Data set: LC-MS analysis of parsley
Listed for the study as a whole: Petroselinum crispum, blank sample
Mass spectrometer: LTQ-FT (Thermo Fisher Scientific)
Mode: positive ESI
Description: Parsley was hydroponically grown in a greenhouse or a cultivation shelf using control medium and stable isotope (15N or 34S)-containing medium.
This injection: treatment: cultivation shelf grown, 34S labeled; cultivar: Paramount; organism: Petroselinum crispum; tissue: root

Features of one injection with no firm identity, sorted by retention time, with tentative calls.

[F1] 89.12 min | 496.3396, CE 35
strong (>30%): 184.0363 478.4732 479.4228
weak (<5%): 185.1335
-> Tentative composition C24H51NO7P+. A better scan would help confirm this. Some main peaks are unassigned, so the spectrum may be mixed.

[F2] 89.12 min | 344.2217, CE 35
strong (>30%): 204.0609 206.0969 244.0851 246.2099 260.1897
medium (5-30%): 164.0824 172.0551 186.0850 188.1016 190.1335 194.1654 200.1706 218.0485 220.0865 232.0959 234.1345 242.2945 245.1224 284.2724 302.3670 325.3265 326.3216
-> Tentative composition C21H30NO3+. A better scan would help confirm this. Some main peaks are unassigned, so the spectrum may be mixed.

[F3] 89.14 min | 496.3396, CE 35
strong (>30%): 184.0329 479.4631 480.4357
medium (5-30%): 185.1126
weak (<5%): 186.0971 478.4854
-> Tentative composition C24H51NO7P+. A better scan would help confirm this. Some main peaks are unassigned, so the spectrum may be mixed.

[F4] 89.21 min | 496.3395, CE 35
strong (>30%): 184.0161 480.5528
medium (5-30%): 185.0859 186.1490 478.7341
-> Tentative composition C24H51NO7P+. A better scan would help confirm this. Some main peaks are unassigned, so the spectrum may be mixed.

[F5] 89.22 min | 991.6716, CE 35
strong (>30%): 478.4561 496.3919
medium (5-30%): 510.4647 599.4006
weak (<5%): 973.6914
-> A weak lead: LPC 16:0, C24H50NO7P, [2M+H]+. Another ion of the same compound would help confirm this.

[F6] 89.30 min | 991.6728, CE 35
strong (>30%): 478.5329 [C33H68N+] 496.4292
medium (5-30%): 510.5801 599.4613 [C33H63N2O7+]
weak (<5%): 932.7996
-> A weak lead: LPC 16:0, C24H50NO7P, [2M+H]+. Another ion of the same compound would help confirm this.

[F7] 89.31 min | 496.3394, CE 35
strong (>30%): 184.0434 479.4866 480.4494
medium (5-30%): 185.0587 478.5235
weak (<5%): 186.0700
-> Tentative composition C24H51NO7P+. A better scan would help confirm this. Some main peaks are unassigned, so the spectrum may be mixed.

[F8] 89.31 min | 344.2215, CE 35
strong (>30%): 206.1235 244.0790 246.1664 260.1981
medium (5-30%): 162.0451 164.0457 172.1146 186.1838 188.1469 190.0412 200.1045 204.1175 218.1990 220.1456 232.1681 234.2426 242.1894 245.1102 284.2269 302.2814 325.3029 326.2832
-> Tentative composition C21H30NO3+. A better scan would help confirm this. Some main peaks are unassigned, so the spectrum may be mixed.

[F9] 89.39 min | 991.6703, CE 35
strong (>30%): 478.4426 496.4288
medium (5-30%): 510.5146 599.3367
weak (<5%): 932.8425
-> A weak lead: LPC 16:0, C24H50NO7P, [2M+H]+. Another ion of the same compound would help confirm this.

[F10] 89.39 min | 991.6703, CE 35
strong (>30%): 478.4505 496.4517 [C34H58NO+]
medium (5-30%): 497.4487 510.4195 [C27H62NO3P2+] 599.3339 [C24H57O12P2+]
weak (<5%): 479.5361
-> A weak lead: LPC 16:0, C24H50NO7P, [2M+H]+. Another ion of the same compound would help confirm this.

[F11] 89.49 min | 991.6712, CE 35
strong (>30%): 478.4499 479.4231 496.3788 [C32H50NO3+] 497.4420
medium (5-30%): 498.5058 510.4600 511.4933 599.3727 600.4325 [C29H62NO11+]
weak (<5%): 934.5356
-> A weak lead: LPC 16:0, C24H50NO7P, [2M+H]+. Another ion of the same compound would help confirm this.

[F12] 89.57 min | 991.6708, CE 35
strong (>30%): 478.4448 496.3907 [C29H55NO3P+]
medium (5-30%): 497.4905 510.4381 599.3718
weak (<5%): 479.5706
-> A weak lead: LPC 16:0, C24H50NO7P, [2M+H]+. Another ion of the same compound would help confirm this.

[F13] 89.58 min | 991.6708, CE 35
strong (>30%): 478.4963 [C32H64NO+] 479.5511 496.4024 497.4569 [C31H61O4+]
medium (5-30%): 498.3848 510.3653 [C25H52NO9+] 511.5022 599.4639 600.4041
weak (<5%): 480.5625 933.6466
-> A weak lead: LPC 16:0, C24H50NO7P, [2M+H]+. Another ion of the same compound would help confirm this.

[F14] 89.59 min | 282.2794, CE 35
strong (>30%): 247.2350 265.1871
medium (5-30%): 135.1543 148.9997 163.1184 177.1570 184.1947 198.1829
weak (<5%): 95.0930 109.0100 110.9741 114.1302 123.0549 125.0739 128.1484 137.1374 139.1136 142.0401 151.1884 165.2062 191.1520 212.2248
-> Composition C18H36NO+; not identified further. A better scan would help confirm this. Some main peaks are unassigned, so the spectrum may be mixed.

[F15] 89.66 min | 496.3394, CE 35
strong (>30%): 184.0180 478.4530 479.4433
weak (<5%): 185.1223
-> Tentative composition C24H51NO7P+. A better scan would help confirm this. Some main peaks are unassigned, so the spectrum may be mixed.
